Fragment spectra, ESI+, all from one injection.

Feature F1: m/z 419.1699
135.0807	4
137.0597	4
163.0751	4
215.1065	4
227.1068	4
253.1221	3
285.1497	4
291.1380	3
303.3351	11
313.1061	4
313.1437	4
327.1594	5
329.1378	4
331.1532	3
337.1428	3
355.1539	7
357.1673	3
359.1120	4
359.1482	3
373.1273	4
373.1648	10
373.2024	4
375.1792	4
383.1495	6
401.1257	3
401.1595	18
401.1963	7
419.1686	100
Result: Mass differences fit 2 H2O to 383.1495. Fragments with one fitting formula: 135.0807 C9H11O+. Eluted at 449 s.

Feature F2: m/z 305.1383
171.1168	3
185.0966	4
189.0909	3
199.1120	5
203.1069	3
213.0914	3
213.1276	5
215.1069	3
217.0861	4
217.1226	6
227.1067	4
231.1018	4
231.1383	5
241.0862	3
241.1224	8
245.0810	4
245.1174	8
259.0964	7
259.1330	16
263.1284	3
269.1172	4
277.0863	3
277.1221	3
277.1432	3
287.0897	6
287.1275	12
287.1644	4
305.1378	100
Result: Mass differences fit CH2O2 to 259.1330, C2H4O2 to 245.1174, CH2O2 + H2O to 241.1224, C2H2O3 to 231.1383. Eluted at 446 s.

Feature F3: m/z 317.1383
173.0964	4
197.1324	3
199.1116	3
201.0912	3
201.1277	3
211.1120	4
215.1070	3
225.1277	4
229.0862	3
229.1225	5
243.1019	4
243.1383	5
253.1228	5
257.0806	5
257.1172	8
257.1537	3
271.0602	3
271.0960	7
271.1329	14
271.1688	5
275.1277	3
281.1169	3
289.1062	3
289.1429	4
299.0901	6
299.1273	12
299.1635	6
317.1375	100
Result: Mass differences fit CH2O2 to 271.1329, C2H4O2 to 257.1172, CH2O2 + H2O to 253.1228, C2H2O3 to 243.1383. Eluted at 453 s.

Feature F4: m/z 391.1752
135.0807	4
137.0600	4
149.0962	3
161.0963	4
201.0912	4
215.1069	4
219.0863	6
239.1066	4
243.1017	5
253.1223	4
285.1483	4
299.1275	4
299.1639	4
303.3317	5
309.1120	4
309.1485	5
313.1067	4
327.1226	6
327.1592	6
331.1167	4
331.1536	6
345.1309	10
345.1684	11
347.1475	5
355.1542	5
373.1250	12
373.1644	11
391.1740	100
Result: Fragments with one fitting formula: 135.0807 C9H11O+. Eluted at 450 s.

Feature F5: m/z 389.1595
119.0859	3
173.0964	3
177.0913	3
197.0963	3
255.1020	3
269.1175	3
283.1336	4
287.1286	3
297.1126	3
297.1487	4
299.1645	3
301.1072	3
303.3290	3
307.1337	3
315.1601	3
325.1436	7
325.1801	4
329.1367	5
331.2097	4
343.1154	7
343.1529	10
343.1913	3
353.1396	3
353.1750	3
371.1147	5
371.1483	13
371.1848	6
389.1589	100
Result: Ion formula C21H25O7+; adduct and structure open. Eluted at 455 s.
Peak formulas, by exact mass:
- 119.0859 C9H11+
- 173.0964 C12H13O+
- 177.0913 C11H13O2+
- 197.0963 C14H13O+
- 255.1020 C16H15O3+
- 269.1175 C17H17O3+
- 283.1336 C18H19O3+
- 287.1286 C17H19O4+
- 297.1126 C18H17O4+ loss of C3H8O3
- 297.1487 C19H21O3+ loss of C2H4O4
- 299.1645 C19H23O3+ loss of C2H2O4
- 301.1072 C17H17O5+ loss of C4H8O2
- 307.1337 C20H19O3+ loss of CH6O4
- 315.1601 C19H23O4+ loss of C2H2O3
- 325.1436 C20H21O4+ loss of CH2O2 + H2O
- 353.1396 C21H21O5+ loss of 2 H2O
- 389.1589 C21H25O7+ (precursor)

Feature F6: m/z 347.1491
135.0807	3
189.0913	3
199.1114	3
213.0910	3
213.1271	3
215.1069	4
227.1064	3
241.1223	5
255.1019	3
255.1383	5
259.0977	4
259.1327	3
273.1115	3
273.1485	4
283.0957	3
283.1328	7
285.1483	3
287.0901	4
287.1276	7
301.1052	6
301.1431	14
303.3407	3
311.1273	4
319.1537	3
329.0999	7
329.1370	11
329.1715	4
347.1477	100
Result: Mass differences fit C5H8O4 to 215.1069. Fragments with one fitting formula: 135.0807 C9H11O+. Eluted at 446 s.

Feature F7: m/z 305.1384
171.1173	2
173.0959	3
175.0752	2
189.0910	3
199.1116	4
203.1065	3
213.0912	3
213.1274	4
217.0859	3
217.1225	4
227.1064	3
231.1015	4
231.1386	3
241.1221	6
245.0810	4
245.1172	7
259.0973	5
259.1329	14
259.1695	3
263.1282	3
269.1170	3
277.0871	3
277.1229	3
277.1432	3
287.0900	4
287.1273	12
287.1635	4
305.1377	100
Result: Mass differences fit CH2O2 to 259.1329, C2H6O to 259.0973, C2H4O2 to 245.1172, C2H2O3 to 231.1386. Fragments with one fitting formula: 171.1173 C13H15+. Eluted at 459 s.

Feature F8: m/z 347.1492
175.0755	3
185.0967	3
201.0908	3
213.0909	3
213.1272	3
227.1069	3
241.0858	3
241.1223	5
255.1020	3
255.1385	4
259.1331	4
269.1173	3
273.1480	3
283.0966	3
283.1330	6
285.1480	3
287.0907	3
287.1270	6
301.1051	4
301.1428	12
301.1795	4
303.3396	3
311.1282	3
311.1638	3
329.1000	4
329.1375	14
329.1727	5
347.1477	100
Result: Mass differences fit 2 H2O to 311.1282, C6H10O5 to 185.0967. Eluted at 459 s.

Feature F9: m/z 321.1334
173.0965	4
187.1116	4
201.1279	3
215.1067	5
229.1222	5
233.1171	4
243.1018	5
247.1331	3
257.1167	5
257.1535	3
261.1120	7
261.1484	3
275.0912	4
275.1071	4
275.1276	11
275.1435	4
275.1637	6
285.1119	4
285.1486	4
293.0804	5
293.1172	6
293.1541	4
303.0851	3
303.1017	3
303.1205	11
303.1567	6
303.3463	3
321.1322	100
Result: Mass differences fit C2H2O3 to 247.1331. Eluted at 449 s.

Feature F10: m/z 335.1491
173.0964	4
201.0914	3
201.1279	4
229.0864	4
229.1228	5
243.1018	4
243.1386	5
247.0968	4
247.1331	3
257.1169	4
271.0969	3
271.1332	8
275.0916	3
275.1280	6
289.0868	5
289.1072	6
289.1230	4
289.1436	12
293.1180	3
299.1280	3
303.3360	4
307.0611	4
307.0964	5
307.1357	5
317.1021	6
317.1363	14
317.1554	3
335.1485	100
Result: C18H23O6+; most likely C18H22O6 as [M+H]+. No structure assigned. Eluted at 453 s.
Peak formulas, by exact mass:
- 173.0964 C12H13O+
- 201.0914 C13H13O2+
- 201.1279 C14H17O+
- 229.0864 C14H13O3+
- 229.1228 C15H17O2+
- 243.1018 C15H15O3+ loss of C3H8O3
- 243.1386 C16H19O2+ loss of C2H4O4
- 247.0968 C14H15O4+ loss of C4H8O2
- 247.1331 C15H19O3+ loss of C3H4O3
- 271.0969 C16H15O4+ loss of C2H8O2
- 271.1332 C17H19O3+ loss of CH2O2 + H2O
- 275.0916 C15H15O5+ loss of C3H8O
- 275.1280 C16H19O4+ loss of C2H4O2
- 289.1072 C16H17O5+ loss of C2H6O
- 289.1436 C17H21O4+ loss of CH2O2
- 299.1280 C18H19O4+ loss of 2 H2O
- 335.1485 C18H23O6+ (precursor)

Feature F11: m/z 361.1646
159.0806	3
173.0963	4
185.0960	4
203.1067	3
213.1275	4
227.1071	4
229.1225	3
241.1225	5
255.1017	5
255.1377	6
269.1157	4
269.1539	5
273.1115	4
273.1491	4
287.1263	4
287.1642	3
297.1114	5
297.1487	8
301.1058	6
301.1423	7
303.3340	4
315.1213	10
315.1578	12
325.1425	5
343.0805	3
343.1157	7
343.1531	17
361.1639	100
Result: Mass differences fit CH2O2 + H2O to 297.1487, C5H8O4 to 229.1225. Eluted at 458 s.

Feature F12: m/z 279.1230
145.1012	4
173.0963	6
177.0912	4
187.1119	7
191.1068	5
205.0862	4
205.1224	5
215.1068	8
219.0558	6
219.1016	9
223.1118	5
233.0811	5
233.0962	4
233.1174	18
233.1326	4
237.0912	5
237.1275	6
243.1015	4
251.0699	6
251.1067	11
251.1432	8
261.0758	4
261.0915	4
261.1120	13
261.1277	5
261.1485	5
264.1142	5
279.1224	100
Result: C15H19O5+; most likely C15H18O5 as [M+H]+. No structure assigned. Eluted at 451 s.

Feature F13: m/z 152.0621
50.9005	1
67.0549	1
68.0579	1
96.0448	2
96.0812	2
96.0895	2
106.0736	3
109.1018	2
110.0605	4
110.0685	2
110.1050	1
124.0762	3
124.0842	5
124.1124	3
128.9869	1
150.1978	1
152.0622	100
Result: Unassigned. Eluted at 447 s.

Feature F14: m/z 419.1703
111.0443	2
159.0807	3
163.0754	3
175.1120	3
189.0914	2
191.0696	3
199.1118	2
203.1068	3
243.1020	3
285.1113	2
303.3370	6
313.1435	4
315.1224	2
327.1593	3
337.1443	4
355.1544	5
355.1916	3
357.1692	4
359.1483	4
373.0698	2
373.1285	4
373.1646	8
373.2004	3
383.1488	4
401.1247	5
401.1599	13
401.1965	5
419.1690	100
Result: Fragments with one fitting formula: 111.0443 C6H7O2+. Eluted at 456 s.

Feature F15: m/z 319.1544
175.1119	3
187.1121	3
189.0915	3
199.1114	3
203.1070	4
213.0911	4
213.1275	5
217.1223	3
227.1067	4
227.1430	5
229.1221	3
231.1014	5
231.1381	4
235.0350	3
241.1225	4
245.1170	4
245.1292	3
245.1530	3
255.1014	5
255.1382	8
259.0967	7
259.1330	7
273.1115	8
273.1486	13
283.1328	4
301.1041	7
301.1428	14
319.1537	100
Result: C18H23O5+; most likely C18H22O5 as [M+H]+. No structure assigned. Eluted at 460 s.

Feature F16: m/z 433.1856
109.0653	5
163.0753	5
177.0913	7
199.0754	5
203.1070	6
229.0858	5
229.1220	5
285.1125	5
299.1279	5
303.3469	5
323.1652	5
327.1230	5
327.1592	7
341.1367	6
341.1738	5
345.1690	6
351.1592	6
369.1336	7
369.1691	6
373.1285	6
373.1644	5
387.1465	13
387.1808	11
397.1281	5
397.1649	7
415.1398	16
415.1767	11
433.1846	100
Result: Mass differences fit H2O to 415.1767, CH2O2 to 387.1808, C2H6O to 387.1465. Fragments with one fitting formula: 109.0653 C7H9O+. Eluted at 449 s.

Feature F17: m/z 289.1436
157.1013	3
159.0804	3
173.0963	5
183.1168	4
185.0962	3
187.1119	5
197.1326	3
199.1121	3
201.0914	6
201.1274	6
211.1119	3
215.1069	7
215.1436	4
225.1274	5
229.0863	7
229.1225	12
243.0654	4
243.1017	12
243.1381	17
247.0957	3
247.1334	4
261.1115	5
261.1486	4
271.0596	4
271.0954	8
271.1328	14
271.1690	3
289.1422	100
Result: Mass differences fit CH2O2 to 243.1381, C2H6O to 243.1017, C2H4O2 to 229.1225, CH2O2 + H2O to 225.1274. Fragments with one fitting formula: 157.1013 C12H13+. Eluted at 458 s.

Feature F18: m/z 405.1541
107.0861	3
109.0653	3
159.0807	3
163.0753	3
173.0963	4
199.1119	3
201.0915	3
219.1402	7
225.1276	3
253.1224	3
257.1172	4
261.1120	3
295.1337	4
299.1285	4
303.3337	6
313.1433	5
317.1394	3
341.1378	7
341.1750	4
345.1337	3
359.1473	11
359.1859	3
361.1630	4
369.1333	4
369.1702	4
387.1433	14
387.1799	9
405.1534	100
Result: Mass differences fit C2H4O2 to 345.1337. Fragments with one fitting formula: 109.0653 C7H9O+, 107.0861 C8H11+. Eluted at 451 s.

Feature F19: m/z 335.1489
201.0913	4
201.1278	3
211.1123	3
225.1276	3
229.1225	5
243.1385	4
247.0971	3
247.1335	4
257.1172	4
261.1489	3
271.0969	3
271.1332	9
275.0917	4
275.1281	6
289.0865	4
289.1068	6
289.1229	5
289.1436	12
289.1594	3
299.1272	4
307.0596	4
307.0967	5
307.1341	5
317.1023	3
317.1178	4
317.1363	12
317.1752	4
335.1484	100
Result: C18H23O6+; most likely C18H22O6 as [M+H]+. No structure assigned. Eluted at 460 s.
Peak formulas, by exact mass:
- 201.0913 C13H13O2+
- 201.1278 C14H17O+
- 211.1123 C15H15O+
- 225.1276 C16H17O+
- 229.1225 C15H17O2+
- 243.1385 C16H19O2+ loss of C2H4O4
- 247.0971 C14H15O4+ loss of C4H8O2
- 247.1335 C15H19O3+ loss of C3H4O3
- 261.1489 C16H21O3+ loss of C2H2O3
- 271.0969 C16H15O4+ loss of C2H8O2
- 271.1332 C17H19O3+ loss of CH2O2 + H2O
- 275.0917 C15H15O5+ loss of C3H8O
- 275.1281 C16H19O4+ loss of C2H4O2
- 289.1436 C17H21O4+ loss of CH2O2
- 335.1484 C18H23O6+ (precursor)

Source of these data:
Mass spectrometer: Orbitrap QExactive HF
Preparation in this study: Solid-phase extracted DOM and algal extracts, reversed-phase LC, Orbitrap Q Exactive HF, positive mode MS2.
Material: Suwannee River NOM reference standard
Run type: standard
Project: DOM Interlab-LCMS 2021 - lab15
Tags: DOM, Interlab Study
